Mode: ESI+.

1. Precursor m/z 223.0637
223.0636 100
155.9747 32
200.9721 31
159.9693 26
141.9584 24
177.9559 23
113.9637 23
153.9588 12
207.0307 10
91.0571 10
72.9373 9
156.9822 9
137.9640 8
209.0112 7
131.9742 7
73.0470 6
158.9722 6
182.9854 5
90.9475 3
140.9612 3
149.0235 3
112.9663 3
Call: Reads as inorganic or metal-containing ion. Estimated probability 0.80. Elutes at 7.6 min.

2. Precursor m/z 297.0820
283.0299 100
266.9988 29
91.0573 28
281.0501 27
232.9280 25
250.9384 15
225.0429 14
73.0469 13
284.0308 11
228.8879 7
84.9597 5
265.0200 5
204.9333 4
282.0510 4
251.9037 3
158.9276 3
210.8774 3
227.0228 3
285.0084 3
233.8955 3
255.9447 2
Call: Reads as metal adduct ion. Estimated probability 0.72. Elutes at 7.6 min.

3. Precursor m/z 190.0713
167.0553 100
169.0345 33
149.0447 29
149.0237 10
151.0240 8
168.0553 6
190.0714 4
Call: Reads as siloxane background ion. Estimated probability 0.95. Elutes at 7.6 min.

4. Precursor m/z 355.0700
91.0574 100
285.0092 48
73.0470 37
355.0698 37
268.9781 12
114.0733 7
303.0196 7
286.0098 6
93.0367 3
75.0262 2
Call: Reads as siloxane background ion. Estimated probability 0.95. Elutes at 7.6 min.

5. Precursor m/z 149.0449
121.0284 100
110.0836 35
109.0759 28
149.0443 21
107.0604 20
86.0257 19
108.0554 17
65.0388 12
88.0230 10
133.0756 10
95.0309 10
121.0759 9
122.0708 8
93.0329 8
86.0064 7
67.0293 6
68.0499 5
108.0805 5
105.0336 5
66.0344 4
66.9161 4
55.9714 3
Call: Low-mass fragments fit 67.0293 C3H3N2+. Elutes at 7.6 min.

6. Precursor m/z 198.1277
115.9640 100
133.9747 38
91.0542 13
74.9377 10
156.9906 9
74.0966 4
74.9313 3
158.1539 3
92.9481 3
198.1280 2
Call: The ion is C14H16N+. Some main peaks are unassigned, so the spectrum may be mixed. Elutes at 7.6 min.

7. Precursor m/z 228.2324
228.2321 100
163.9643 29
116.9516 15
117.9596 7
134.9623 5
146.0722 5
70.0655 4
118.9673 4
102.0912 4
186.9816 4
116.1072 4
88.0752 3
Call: Reads as inorganic or metal-containing ion. Estimated probability 0.80. Elutes at 7.7 min.

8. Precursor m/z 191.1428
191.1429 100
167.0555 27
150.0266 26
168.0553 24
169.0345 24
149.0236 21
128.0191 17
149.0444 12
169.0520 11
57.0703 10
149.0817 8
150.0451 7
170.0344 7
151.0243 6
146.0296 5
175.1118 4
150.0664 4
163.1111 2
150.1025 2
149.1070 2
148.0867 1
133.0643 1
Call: Tentative composition C13H19O+. Possibly formed in the source. Some main peaks are unassigned, so the spectrum may be mixed. Elutes at 7.6 min.

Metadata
Instrument: Q Exactive
Method: C18 RP-UHPLC positive, Q Exactive
Run type: blank
Title: cheese cultures - Jan 2018
